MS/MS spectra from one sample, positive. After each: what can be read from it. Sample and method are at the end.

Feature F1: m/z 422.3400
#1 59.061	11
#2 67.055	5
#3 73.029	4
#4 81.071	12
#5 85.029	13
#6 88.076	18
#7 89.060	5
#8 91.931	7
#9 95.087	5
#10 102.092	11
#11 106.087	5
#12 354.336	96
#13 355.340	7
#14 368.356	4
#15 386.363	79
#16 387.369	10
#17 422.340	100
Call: Low-mass fragments fit 95.087 C7H11+, 88.076 C4H10NO+, 85.029 C4H5O2+, 81.071 C6H9+, 59.061 C2H7N2+. Formula: undetermined. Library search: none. Observed at 198 s.

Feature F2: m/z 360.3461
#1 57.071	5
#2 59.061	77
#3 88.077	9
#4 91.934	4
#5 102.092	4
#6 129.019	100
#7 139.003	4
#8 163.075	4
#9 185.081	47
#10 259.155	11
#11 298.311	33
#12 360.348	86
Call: Low-mass fragments fit 88.077 C4H10NO+, 59.061 C2H7N2+. Formula: undetermined. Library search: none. Observed at 198 s.

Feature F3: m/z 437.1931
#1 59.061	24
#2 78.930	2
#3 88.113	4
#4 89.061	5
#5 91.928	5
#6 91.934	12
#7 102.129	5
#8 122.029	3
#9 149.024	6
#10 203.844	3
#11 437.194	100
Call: Low-mass fragments fit 102.129 C6H16N+, 89.061 C4H9O2+, 88.113 C5H14N+, 59.061 C2H7N2+. Commonly read as 89.061 (polyethylene glycol unit), though other structures fit. Formula: undetermined. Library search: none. Observed at 198 s.

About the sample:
Sample origin: Homo sapiens
MS platform: Q-Exactive
Preparation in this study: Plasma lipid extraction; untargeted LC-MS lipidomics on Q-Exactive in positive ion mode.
Method: positive mode LC-MS, Q-Exactive
Material: plasma
Clinical group: early-stage lung cancer
Dataset: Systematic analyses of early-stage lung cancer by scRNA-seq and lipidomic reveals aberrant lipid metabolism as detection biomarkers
